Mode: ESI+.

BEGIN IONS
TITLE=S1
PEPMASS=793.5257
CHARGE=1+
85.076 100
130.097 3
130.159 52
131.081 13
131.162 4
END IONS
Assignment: Small ions: 131.081 C5H11N2O2+, 130.159 C8H20N+, 85.076 C4H9N2+. RT 677 s.

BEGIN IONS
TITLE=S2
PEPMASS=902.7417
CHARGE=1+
67.054 48 C5H7+
69.070 25 C5H9+
71.085 32 C5H11+
79.054 32 C6H7+
81.033 25 C5H5O+
81.070 66 C6H9+
83.085 26 C6H11+
85.101 22 C6H13+
93.070 44 C7H9+
95.049 14 C6H7O+
95.085 62 C7H11+
97.101 23 C7H13+
99.080 20 C6H11O+
105.070 21 C8H9+
107.085 36 C8H11+
109.101 39 C8H13+
119.085 40 C9H11+
121.101 35 C9H13+
123.116 22 C9H15+
125.096 14 C8H13O+
133.101 26 C10H13+
135.116 32 C10H15+
145.101 15 C11H13+
147.116 21 C11H15+
149.132 20 C11H17+
151.111 33 C10H15O+
161.132 27 C12H17+
163.111 17 C11H15O+
179.142 25 C12H19O+
261.221 29 C18H29O+
275.200 15 C18H27O2+
277.215 100 C18H29O2+
313.273 16 C19H37O3+
573.486 45 C37H65O4+
589.483 44 C37H65O5+
611.465 58
END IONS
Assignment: Ion formula probably C55H100NO8+. RT 669 s.

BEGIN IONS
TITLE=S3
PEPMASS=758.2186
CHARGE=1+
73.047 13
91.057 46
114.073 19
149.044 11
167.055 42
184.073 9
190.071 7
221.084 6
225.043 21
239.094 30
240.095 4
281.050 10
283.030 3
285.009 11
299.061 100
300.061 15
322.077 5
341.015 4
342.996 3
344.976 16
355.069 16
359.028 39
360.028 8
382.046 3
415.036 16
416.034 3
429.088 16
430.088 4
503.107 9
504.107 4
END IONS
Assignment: Reads as siloxane background ion. RT 665 s.

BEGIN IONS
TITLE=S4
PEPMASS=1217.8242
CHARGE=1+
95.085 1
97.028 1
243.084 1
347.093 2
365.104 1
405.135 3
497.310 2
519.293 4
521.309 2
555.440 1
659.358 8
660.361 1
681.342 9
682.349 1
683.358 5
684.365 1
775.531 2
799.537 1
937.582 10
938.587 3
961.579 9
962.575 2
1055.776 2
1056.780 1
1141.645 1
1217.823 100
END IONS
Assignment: Ion formula probably C64H122NaO17S+. Another ion of the same compound would help confirm this. RT 678 s.

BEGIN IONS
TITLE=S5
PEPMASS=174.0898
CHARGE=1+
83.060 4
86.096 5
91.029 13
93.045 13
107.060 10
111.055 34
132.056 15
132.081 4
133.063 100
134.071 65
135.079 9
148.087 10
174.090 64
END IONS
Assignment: Small ions: 134.071 C7H8N3+, 132.056 C7H6N3+, 107.060 C6H7N2+. RT 678 s.

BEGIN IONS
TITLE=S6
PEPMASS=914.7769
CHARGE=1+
67.054 53 C5H7+
69.070 33 C5H9+
79.054 16 C6H7+
81.070 73 C6H9+
83.085 29 C6H11+
89.060 26
91.054 13 C7H7+
93.070 32 C7H9+
95.085 70 C7H11+
97.101 23 C7H13+
107.085 27 C8H11+
109.101 35 C8H13+
119.085 15 C9H11+
121.101 35 C9H13+
123.116 19 C9H15+
133.086 18
133.101 14 C10H13+
135.117 27 C10H15+
147.116 17 C11H15+
149.132 19 C11H17+
161.132 14 C12H17+
163.148 14 C12H19+
243.211 17 C18H27+
261.221 34 C18H29O+
277.216 21 C18H29O2+
309.278 100 C20H37O2+
310.281 19
317.208 17
339.249 16
339.289 14 C21H39O3+
597.486 29 C39H65O4+
599.501 31 C39H67O4+
601.519 24 C39H69O4+
615.495 18
635.459 13
879.738 21
END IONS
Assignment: Likely formula C57H100O7 ([M+NH4]+, ion C57H104NO7+). RT 668 s.

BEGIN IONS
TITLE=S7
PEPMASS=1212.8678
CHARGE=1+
91.054 5 C7H7+
93.070 13 C7H9+
95.085 29 C7H11+
105.070 6 C8H9+
107.085 10 C8H11+
109.101 15 C8H13+
119.085 6 C9H11+
121.101 13 C9H13+
123.116 11 C9H15+
131.085 8 C10H11+
133.101 8 C10H13+
135.116 15 C10H15+
147.116 6 C11H15+
149.132 9 C11H17+
159.116 6 C12H15+
161.132 6 C12H17+
163.148 10 C12H19+
173.132 8 C13H17+
175.148 5 C13H19+
187.148 6 C14H19+
243.211 19 C18H27+
261.221 63 C18H29O+
313.273 100 C19H37O3+
314.276 10
317.246 6 C21H33O2+
335.257 94 C21H35O3+
336.259 8
337.273 29 C21H37O3+
573.486 41
574.492 8
575.500 5
591.495 11
597.486 13
615.496 28
616.497 5
853.729 12 C52H101O6S+
END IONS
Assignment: Tentatively CCCCCCCCCCCCCCCCCC(=O)OC1C(O)C(CO)OC(OC2OC(CO)C(O)C(O)C2OS(=O)(=O)O)C1OC(=O)C(C)CC(C)CC(C)CC(C)CC(C)CC(C)C(O)CCCCCCCCCCCCCCC or a related isomer (C64H122O17S, [M+NH4]+). RT 678 s.

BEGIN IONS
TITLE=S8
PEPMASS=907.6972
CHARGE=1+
67.054 15 C5H7+
69.070 10 C5H9+
71.085 9 C5H11+
79.054 6 C6H7+
81.070 21 C6H9+
83.085 10 C6H11+
85.101 4 C6H13+
91.054 4 C7H7+
93.070 10 C7H9+
95.085 22 C7H11+
97.101 7 C7H13+
107.085 7 C8H11+
109.101 14 C8H13+
119.085 5 C9H11+
121.101 7 C9H13+
123.116 6 C9H15+
133.101 5 C10H13+
135.117 8 C10H15+
149.133 5 C11H17+
151.111 5 C10H15O+
161.132 4 C12H17+
259.206 5 C18H27O+
277.216 13 C18H29O2+
313.273 4 C19H37O3+
317.208 21 C18H30NaO3+
575.502 4 C37H67O4+
577.517 10
578.521 6
589.482 6 C37H65O5+
611.461 11 C37H64NaO5+
613.479 9 C37H66NaO5+
615.497 9 C39H67O5+
616.500 5
627.460 4
651.457 13 C39H64NaO6+
907.697 100 precursor
END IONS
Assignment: Ion formula probably C55H96NaO8+. RT 668 s.

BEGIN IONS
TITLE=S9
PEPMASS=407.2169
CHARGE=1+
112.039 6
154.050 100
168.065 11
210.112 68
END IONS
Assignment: Formula candidates: C21H31N2O6+ (78% of fragment height). If C21H31N2O6+: peaks explained: 210.112 C11H16NO3+, 168.065 C8H10NO3+, 154.050 C7H8NO3+, 112.039 C5H6NO2+. RT 669 s.

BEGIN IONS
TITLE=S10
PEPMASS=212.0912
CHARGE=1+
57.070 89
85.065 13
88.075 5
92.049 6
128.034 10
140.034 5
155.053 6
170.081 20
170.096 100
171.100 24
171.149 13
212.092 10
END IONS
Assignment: Ion formula C10H14NO4+; adduct and structure open. Some main peaks are unassigned, so the spectrum may be mixed. RT 672 s.

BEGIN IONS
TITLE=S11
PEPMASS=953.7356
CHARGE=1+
67.054 4 C5H7+
69.070 3 C5H9+
69.958 2
71.085 2 C5H11+
79.054 2 C6H7+
81.070 6 C6H9+
83.085 2 C6H11+
93.070 3 C7H9+
95.085 6 C7H11+
97.101 2 C7H13+
107.085 2 C8H11+
109.101 4 C8H13+
121.101 3 C9H13+
123.117 2 C9H15+
125.096 1 C8H13O+
133.101 1 C10H13+
135.116 2 C10H15+
147.116 1 C11H15+
335.218 2 C18H32NaO4+
337.233 2
351.213 3 C18H32NaO5+
352.217 1
353.229 20 C18H34NaO5+
353.264 1 C19H38NaO4+
354.232 2
393.260 1 C21H38NaO5+
601.515 2 C37H70NaO4+
655.490 2
657.504 2 C39H70NaO6+
669.465 1
670.473 1
671.483 17 C39H68NaO7+
672.486 5
673.497 13
674.499 3
953.738 100 precursor
END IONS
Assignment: Ion formula probably C57H102NaO9+. RT 667 s.

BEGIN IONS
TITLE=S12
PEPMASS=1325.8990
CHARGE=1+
327.076 8 C18H16O4P+
383.139 26 C22H24O4P+
439.201 55
440.205 6
495.264 100
496.267 14
551.327 47
552.330 8
607.389 43
608.392 8
663.451 37
664.454 8
END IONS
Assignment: Likely Tris(2,4-di-tert-butylphenyl)phosphate, CC(C)(C)c1ccc(OP(=O)(Oc2ccc(C(C)(C)C)cc2C(C)(C)C)Oc2ccc(C(C)(C)C)cc2C(C)(C)C)c(C(C)(C)C)c1 (C42H63O4P, [2M+H]+). Class: Organic phosphoric acids and derivatives. Another ion of the same compound would help confirm this. RT 676 s.

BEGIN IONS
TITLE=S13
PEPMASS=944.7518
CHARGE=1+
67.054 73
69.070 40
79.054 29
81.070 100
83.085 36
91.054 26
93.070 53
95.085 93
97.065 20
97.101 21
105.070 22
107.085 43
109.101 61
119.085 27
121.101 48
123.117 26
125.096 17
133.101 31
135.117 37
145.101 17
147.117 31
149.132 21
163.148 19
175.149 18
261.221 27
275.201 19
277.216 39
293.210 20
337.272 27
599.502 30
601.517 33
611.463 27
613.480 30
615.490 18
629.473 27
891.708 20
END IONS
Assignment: Small ions: 163.148 C12H19+, 149.132 C11H17+, 147.117 C11H15+, 145.101 C11H13+, 135.117 C10H15+, 133.101 C10H13+, 125.096 C8H13O+, 123.117 C9H15+, 121.101 C9H13+, 119.085 C9H11+, 109.101 C8H13+, 107.085 C8H11+, 105.070 C8H9+, 97.101 C7H13+, 97.065 C6H9O+, 95.085 C7H11+, 93.070 C7H9+, 91.054 C7H7+, 83.085 C6H11+, 81.070 C6H9+, 79.054 C6H7+, 69.070 C5H9+, 67.054 C5H7+. Commonly read as 91.054 (benzyl or tropylium), though other structures fit. RT 668 s.

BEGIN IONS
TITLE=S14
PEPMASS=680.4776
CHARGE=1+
57.070 9 C4H9+
327.078 6 C18H16O4P+
383.140 27 C22H24O4P+
384.144 4
439.202 63 C26H32O4P+
440.206 10
495.265 100 C30H40O4P+
496.268 18
551.328 42 C34H48O4P+
552.332 11
607.389 42 C38H56O4P+ loss of C4H11N
608.394 11
663.452 37 C42H64O4P+ loss of NH3
664.455 11
END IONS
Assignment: Likely Tris(2,4-di-tert-butylphenyl)phosphate, CC(C)(C)c1ccc(OP(=O)(Oc2ccc(C(C)(C)C)cc2C(C)(C)C)Oc2ccc(C(C)(C)C)cc2C(C)(C)C)c(C(C)(C)C)c1 (C42H63O4P, [M+NH4]+). Class: Organic phosphoric acids and derivatives. RT 670 s.
Candidates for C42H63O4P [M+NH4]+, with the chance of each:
Tris(2,4-di-tert-butylphenyl)phosphate, CC(C)(C)c1ccc(OP(=O)(Oc2ccc(C(C)(C)C)cc2C(C)(C)C)Oc2ccc(C(C)(C)C)cc2C(C)(C)C)c(C(C)(C)C)c1, p=0.86
not listed, p=0.14

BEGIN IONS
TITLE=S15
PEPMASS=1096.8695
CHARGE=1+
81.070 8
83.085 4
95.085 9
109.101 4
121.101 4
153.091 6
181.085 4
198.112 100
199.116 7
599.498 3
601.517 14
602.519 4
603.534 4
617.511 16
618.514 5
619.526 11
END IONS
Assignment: Small ions: 153.091 C9H13O2+, 95.085 C7H11+, 81.070 C6H9+. RT 679 s.

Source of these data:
Acquired on: Q Exactive
Study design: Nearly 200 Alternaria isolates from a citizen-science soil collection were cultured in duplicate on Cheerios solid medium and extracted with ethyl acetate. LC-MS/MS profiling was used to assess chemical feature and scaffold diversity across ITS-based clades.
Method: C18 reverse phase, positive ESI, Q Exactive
Material: fungal culture extract
Extract: ethyl acetate
Run type: medium control
Time: 3 weeks
Title: Chemical and Genetic Fungal Diversity
MassIVE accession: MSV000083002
